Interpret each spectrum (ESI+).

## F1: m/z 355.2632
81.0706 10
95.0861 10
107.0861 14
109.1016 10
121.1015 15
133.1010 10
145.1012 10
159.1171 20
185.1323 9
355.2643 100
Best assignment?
Ion C24H35O2+, likely [M+H-2H2O]+ of C24H38O4; structure open. Confidence 0.85. Retention 4.0 min.
Possible structures for C24H38O4 [M+H-2H2O]+ (probability): Apocholic acid, CC(CCC(=O)O)C1CCC2=C3CCC4CC(O)CCC4(C)C3CC(O)C21C, p=0.30; 3a,7k-chenodeoxy-cholic-acid, CC(CCC(=O)O)C1CCC2C3C(=O)CC4CC(O)CCC4(C)C3CCC12C, p=0.07; something else, p=0.63
Peak formulas, by exact mass: 355.2643 C24H35O2+ (precursor); 185.1323 C14H17+; 159.1171 C12H15+; 145.1012 C11H13+; 133.1010 C10H13+; 121.1015 C9H13+; 109.1016 C8H13+; 107.0861 C8H11+; 95.0861 C7H11+; 81.0706 C6H9+

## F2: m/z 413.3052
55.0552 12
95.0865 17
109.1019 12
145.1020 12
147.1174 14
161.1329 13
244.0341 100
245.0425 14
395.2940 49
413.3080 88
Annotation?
Ion formula probably C27H41O3+. Confidence 0.85. Retention 4.0 min.
Possible structures (probability): CC=C1C(=O)C2(C)C(CCC3(C)C(C(C)CCC(=O)O)CCC32)C2(C)CCC(O)CC12 as [M+H-H2O]+, p=0.06; CC=CC1C(=O)C2C3CCC(C(C)CCC(=O)O)C3(C)CCC2C2(C)CCC(O)CC12 as [M+H-H2O]+, p=0.05; CC(C=CC(=O)O)C1CCC2(C)C3=CCC4C(C)(C)C(=O)CCC4(C)C3CCC12C as [M+H]+, p=0.04; CCC1C(=C=O)C2C3CCC(C(C)CCC(=O)O)C3(C)CCC2C2(C)CCC(O)CC12 as [M+H-H2O]+, p=0.04; something else, p=0.81
Peak formulas, by exact mass: 413.3080 C27H41O3+ (precursor); 395.2940 C27H39O2+; 161.1329 C12H17+; 147.1174 C11H15+; 145.1020 C11H13+; 109.1019 C8H13+; 95.0865 C7H11+; 55.0552 C4H7+

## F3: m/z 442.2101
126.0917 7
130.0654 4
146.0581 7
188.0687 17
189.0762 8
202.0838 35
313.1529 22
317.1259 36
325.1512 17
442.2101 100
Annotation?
Ion C25H29N3NaO3+, likely [M+Na]+ of C25H29N3O3; structure open. Confidence 0.76. Retention 4.1 min.
Peak formulas, by exact mass: 442.2101 C25H29N3NaO3+ (precursor); 317.1259 C18H18N2NaO2+; 313.1529 C16H22N2NaO3+; 202.0838 C10H13NNaO2+; 189.0762 C9H12NNaO2+•; 188.0687 C9H11NNaO2+; 146.0581 C7H9NNaO+; 130.0654 C9H8N+; 126.0917 C7H12NO+

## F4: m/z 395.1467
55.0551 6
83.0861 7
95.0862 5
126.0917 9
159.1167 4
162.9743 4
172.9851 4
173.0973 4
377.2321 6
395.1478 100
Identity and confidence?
Ion formula probably C21H24NaO6+. Another ion of the same compound would help confirm this. Confidence 0.90. Retention 3.8 min.
Peak formulas, by exact mass: 395.1478 C21H24NaO6+ (precursor); 173.0973 C12H13O+; 159.1167 C12H15+; 95.0862 C7H11+; 83.0861 C6H11+; 55.0551 C4H7+

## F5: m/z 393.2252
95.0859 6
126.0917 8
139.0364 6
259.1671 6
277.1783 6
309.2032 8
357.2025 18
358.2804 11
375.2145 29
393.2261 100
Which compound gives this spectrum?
Precursor loses H2O to 375.2145. Fragments with one fitting formula: 126.0917 C7H12NO+, 95.0859 C7H11+. Retention 3.7 min.

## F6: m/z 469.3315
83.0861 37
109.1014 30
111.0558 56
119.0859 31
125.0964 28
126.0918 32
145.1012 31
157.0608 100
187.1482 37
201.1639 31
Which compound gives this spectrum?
Formula candidates: C22H49N2O6S+, score 0.51. If right, neutral C22H48N2O6S, [M+H]+. Assuming C22H49N2O6S+: fragments: 201.1639 C15H21+, 187.1482 C14H19+, 157.0608 C6H9N2O3+, 145.1012 C11H13+, 126.0918 C7H12NO+, 125.0964 C8H13O+, 119.0859 C9H11+, 111.0558 C5H7N2O+, 109.1014 C8H13+, 83.0861 C6H11+. Retention 3.6 min.

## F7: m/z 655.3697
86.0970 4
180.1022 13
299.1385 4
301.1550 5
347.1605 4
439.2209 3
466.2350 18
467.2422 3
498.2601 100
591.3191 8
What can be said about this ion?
Ion formula probably C35H51N4O8+. Confidence 0.70. Retention 3.4 min.
Peak formulas, by exact mass: 591.3191 C33H43N4O6+; 498.2601 C27H36N3O6+; 466.2350 C26H32N3O5+; 301.1550 C17H21N2O3+; 180.1022 C10H14NO2+

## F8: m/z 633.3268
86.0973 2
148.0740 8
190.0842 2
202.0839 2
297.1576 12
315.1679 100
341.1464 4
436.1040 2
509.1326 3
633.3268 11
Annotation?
Ion C33H46N4NaO7+, likely [M+Na]+ of C33H46N4O7; structure open. Likely class: Tetrapyrroles and derivatives. Another ion of the same compound would help confirm this. Confidence 0.79. Retention 3.9 min.
Peak formulas, by exact mass: 633.3268 C33H46N4NaO7+ (precursor); 297.1576 C16H22N2NaO2+; 148.0740 C7H11NNaO+

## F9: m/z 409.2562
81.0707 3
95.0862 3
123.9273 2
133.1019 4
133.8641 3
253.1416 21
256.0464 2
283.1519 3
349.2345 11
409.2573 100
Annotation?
Fragments with one fitting formula: 133.1019 C10H13+, 95.0862 C7H11+. Retention 4.1 min.

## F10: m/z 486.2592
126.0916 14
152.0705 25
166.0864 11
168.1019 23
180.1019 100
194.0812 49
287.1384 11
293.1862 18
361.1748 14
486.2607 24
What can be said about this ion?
Ion C26H36N3O6+, likely [M+H]+ of C26H35N3O6; structure open. Confidence 0.78. Retention 3.7 min.
Possible structures for C26H35N3O6 [M+H]+ (probability): CCC1C(=O)NC(Cc2[nH]c(Cc3[nH]c(C=O)c(C)c3CCC(=O)O)c(CCC(=O)O)c2C)C1C (in silico), p=0.12; something else, p=0.88
Peak formulas, by exact mass: 486.2607 C26H36N3O6+ (precursor); 293.1862 C16H25N2O3+; 194.0812 C10H12NO3+; 180.1019 C10H14NO2+; 168.1019 C9H14NO2+; 166.0864 C9H12NO2+; 152.0705 C8H10NO2+; 126.0916 C7H12NO+

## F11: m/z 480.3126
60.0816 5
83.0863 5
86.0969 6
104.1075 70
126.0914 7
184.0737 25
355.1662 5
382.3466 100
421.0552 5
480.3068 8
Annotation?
Fragments with one fitting formula: 126.0914 C7H12NO+, 104.1075 C5H14NO+, 86.0969 C5H12N+. Often a marker: 104.1075 (choline); isomers are possible. Retention 3.7 min.

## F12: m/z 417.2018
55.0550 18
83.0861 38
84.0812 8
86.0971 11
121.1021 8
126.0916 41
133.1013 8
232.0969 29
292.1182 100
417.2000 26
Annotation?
Formula candidates: C22H29N2O6+, score 0.84. If right, neutral C22H28N2O6, [M+H]+. Assuming C22H29N2O6+: assigned ions: 292.1182 C15H18NO5+, 232.0969 C13H14NO3+, 133.1013 C10H13+, 126.0916 C7H12NO+, 121.1021 C9H13+, 86.0971 C5H12N+, 84.0812 C5H10N+, 83.0861 C6H11+, 55.0550 C4H7+. Retention 3.5 min.

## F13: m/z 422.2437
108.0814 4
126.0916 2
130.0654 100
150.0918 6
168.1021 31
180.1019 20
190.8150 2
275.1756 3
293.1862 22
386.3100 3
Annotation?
Ion C25H32N3O3+, likely [M+H]+ of C25H31N3O3; structure open. Confidence 0.89. Retention 4.2 min.
Peak formulas, by exact mass: 293.1862 C16H25N2O3+; 180.1019 C10H14NO2+; 168.1021 C9H14NO2+; 150.0918 C9H12NO+; 130.0654 C9H8N+; 108.0814 C7H10N+

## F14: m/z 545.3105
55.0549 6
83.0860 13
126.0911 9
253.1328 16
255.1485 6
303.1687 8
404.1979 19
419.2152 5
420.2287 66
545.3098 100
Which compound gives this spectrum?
Fragments with one fitting formula: 83.0860 C6H11+, 55.0549 C4H7+. Retention 3.9 min.

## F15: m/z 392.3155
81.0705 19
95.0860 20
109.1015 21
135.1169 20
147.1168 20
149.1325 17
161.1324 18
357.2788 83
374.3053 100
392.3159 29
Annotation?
Tentatively CC(CCC(=O)O)C1CCC2C3C(O)CC4CC(N)CCC4(C)C3CCC12C or a related isomer (C24H41NO3, [M+H]+). Likely class: Steroids and steroid derivatives. Confidence 0.51. Retention 3.9 min.
Possible structures for C24H41NO3 [M+H]+ (probability): CC(CCC(=O)O)C1CCC2C3C(O)CC4CC(N)CCC4(C)C3CCC12C, p=0.12; CC(CCC(=O)O)C1CCC2C3CCC4CC(N)CCC4(C)C3CC(O)C12C, p=0.08; something else, p=0.80
Peak formulas, by exact mass: 392.3159 C24H42NO3+ (precursor); 374.3053 C24H40NO2+; 357.2788 C24H37O2+; 161.1324 C12H17+; 149.1325 C11H17+; 147.1168 C11H15+; 135.1169 C10H15+; 109.1015 C8H13+; 95.0860 C7H11+; 81.0705 C6H9+

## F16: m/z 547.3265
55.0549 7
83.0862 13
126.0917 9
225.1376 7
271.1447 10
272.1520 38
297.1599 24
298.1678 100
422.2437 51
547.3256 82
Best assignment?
Fragments with one fitting formula: 126.0917 C7H12NO+, 83.0862 C6H11+, 55.0549 C4H7+. Retention 3.5 min.

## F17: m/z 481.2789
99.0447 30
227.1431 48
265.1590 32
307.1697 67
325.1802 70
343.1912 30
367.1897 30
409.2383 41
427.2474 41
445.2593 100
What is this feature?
Ion formula probably C26H41O8+. This scan alone may not settle the call. Confidence 0.73. Retention 3.4 min.
Peak formulas, by exact mass: 445.2593 C26H37O6+; 427.2474 C26H35O5+; 409.2383 C26H33O4+; 227.1431 C16H19O+; 99.0447 C5H7O2+

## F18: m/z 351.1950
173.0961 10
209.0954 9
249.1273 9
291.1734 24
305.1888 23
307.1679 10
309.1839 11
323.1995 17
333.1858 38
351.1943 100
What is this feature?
Ion formula probably C23H27O3+. Confidence 0.57. Retention 3.4 min.
Peak formulas, by exact mass: 351.1943 C23H27O3+ (precursor); 333.1858 C23H25O2+; 249.1273 C18H17O+; 173.0961 C12H13O+

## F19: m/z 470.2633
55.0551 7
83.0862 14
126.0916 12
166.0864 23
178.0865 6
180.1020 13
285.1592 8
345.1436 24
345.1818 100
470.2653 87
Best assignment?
Fragments with one fitting formula: 126.0916 C7H12NO+, 83.0862 C6H11+. Retention 3.4 min.

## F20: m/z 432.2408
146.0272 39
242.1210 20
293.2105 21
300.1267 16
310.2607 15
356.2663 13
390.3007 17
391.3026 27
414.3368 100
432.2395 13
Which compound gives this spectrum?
Ion formula probably C21H38NO6S+. This scan alone may not settle the call. Much of the strong signal is not assigned to this ion. Retention 3.7 min.

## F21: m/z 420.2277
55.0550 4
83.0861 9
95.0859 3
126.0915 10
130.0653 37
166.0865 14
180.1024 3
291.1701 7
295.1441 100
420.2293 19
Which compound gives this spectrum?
Ion formula probably C25H30N3O3+. Confidence 0.61. Retention 3.9 min.
Peak formulas, by exact mass: 420.2293 C25H30N3O3+ (precursor); 295.1441 C18H19N2O2+; 291.1701 C16H23N2O3+; 166.0865 C9H12NO2+; 130.0653 C9H8N+; 126.0915 C7H12NO+; 83.0861 C6H11+

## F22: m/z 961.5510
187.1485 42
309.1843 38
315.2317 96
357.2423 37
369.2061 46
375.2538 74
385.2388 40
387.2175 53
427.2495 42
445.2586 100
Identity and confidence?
No confident match or formula. Retention 3.4 min.

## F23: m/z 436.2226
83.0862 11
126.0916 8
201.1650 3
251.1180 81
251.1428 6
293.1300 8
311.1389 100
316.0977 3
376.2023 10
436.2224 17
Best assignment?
Ion formula probably C25H30N3O4+. Confidence 0.87. Retention 4.2 min.
Peak formulas, by exact mass: 436.2224 C25H30N3O4+ (precursor); 376.2023 C23H26N3O2+; 311.1389 C18H19N2O3+; 293.1300 C18H17N2O2+; 251.1428 C18H19O+; 251.1180 C16H15N2O+; 126.0916 C7H12NO+; 83.0862 C6H11+

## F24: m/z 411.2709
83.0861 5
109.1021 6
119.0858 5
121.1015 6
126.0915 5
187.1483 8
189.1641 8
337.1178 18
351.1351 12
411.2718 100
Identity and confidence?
Fragments with one fitting formula: 126.0915 C7H12NO+, 121.1015 C9H13+, 119.0858 C9H11+, 83.0861 C6H11+. Retention 4.0 min.

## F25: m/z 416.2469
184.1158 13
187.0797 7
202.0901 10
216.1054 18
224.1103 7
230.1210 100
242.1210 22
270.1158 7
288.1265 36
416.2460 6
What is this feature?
Formula candidates: C21H38NO5S+, score 0.84. If right, neutral C21H37NO5S, [M+H]+. Assuming C21H38NO5S+: assigned ions: 288.1265 C13H22NO4S+, 270.1158 C13H20NO3S+, 242.1210 C12H20NO2S+, 230.1210 C11H20NO2S+, 224.1103 C12H18NOS+, 216.1054 C10H18NO2S+, 202.0901 C9H16NO2S+, 187.0797 C9H15O2S+, 184.1158 C10H18NS+. Retention 4.0 min.

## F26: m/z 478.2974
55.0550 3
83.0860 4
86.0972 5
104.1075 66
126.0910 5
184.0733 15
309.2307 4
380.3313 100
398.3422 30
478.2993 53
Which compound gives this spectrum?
Ion formula probably C27H44NO4S+. Confidence 0.56. Retention 3.6 min.
Peak formulas, by exact mass: 478.2993 C27H44NO4S+ (precursor); 398.3422 C27H44NO+; 380.3313 C27H42N+; 184.0733 C9H12O4+•; 126.0910 C7H12NO+; 104.1075 C5H14NO+; 86.0972 C5H12N+

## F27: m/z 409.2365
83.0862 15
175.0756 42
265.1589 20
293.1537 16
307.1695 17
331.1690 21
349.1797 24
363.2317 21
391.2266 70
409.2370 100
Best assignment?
Ion formula probably C26H33O4+. Another ion of the same compound would help confirm this. Confidence 0.61. Retention 3.4 min.
Peak formulas, by exact mass: 409.2370 C26H33O4+ (precursor); 391.2266 C26H31O3+; 363.2317 C25H31O2+; 349.1797 C23H25O3+; 331.1690 C23H23O2+; 307.1695 C21H23O2+; 293.1537 C20H21O2+; 265.1589 C19H21O+; 175.0756 C11H11O2+; 83.0862 C6H11+

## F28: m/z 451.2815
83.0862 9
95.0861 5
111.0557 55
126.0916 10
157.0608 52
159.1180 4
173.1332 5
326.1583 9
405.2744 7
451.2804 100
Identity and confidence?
Ion formula C27H40NaO4+; adduct and structure open. Another ion of the same compound would help confirm this. Retention 3.7 min.

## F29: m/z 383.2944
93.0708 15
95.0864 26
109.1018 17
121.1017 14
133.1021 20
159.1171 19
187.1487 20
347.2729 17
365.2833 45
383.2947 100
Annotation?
Ion formula C26H39O2+; adduct and structure open. Likely class: Steroids and steroid derivatives. Confidence 0.99. Retention 3.9 min.
Possible structures (probability): CC(=O)CCCC(C)C1CCC2C3=CC=C4CC(O)CC(O)C4(C)C3CCC21C as [M+H-H2O]+, p=0.10; CC(C=CC(C)C1CC(O)C2=C3CC(O)C4CC(O)CCC4(C)C3CCC21C)CO as [M+H-2H2O]+, p=0.03; something else, p=0.87
Peak formulas, by exact mass: 383.2947 C26H39O2+ (precursor); 347.2729 C26H35+; 187.1487 C14H19+; 159.1171 C12H15+; 133.1021 C10H13+; 121.1017 C9H13+; 109.1018 C8H13+; 95.0864 C7H11+; 93.0708 C7H9+

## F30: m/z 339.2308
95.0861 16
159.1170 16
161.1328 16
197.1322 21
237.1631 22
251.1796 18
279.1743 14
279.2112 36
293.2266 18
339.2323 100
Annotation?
Precursor loses CH2O2 to 293.2266, C2H4O2 to 279.2112. Fragments with one fitting formula: 161.1328 C12H17+, 159.1170 C12H15+, 95.0861 C7H11+. Retention 3.5 min.

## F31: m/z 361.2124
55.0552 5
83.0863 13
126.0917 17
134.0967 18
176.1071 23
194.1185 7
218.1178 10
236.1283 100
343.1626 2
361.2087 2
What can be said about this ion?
Formula candidates: C20H29N2O4+, score 0.87. If right, neutral C20H28N2O4, [M+H]+. Assuming C20H29N2O4+: fragment formulas: 236.1283 C13H18NO3+, 218.1178 C13H16NO2+, 194.1185 C11H16NO2+, 176.1071 C11H14NO+, 134.0967 C9H12N+, 126.0917 C7H12NO+, 83.0863 C6H11+, 55.0552 C4H7+. Retention 3.6 min.

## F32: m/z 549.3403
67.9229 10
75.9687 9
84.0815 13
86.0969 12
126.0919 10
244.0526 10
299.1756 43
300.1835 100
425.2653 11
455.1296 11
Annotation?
Fragments with one fitting formula: 126.0919 C7H12NO+, 86.0969 C5H12N+, 84.0815 C5H10N+. Retention 3.9 min.

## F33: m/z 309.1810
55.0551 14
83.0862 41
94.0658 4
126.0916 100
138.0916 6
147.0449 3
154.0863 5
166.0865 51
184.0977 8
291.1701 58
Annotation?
Ion formula probably C16H25N2O4+. The call may need more than this one scan. Confidence 0.72. Retention 3.8 min.
Peak formulas, by exact mass: 291.1701 C16H23N2O3+; 184.0977 C9H14NO3+; 166.0865 C9H12NO2+; 154.0863 C8H12NO2+; 138.0916 C8H12NO+; 126.0916 C7H12NO+; 83.0862 C6H11+; 55.0551 C4H7+

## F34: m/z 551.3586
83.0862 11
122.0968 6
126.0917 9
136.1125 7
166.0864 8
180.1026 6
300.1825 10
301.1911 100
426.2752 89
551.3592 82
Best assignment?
Ion formula probably C32H47N4O4+. Confidence 0.50. Retention 3.8 min.
Peak formulas, by exact mass: 551.3592 C32H47N4O4+ (precursor); 426.2752 C25H36N3O3+; 301.1911 C18H25N2O2+; 180.1026 C10H14NO2+; 166.0864 C9H12NO2+; 136.1125 C9H14N+; 126.0917 C7H12NO+; 122.0968 C8H12N+; 83.0862 C6H11+

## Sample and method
Organism: Homo sapiens
Instrument: Q Exactive
This injection: extract: methanol-water (1:1); method: C18 reverse phase, ESI positive, Q Exactive; time: visit T2; material: feces; clinical group: rheumatoid arthritis; treatment: anti-inflammatory diet
Dataset: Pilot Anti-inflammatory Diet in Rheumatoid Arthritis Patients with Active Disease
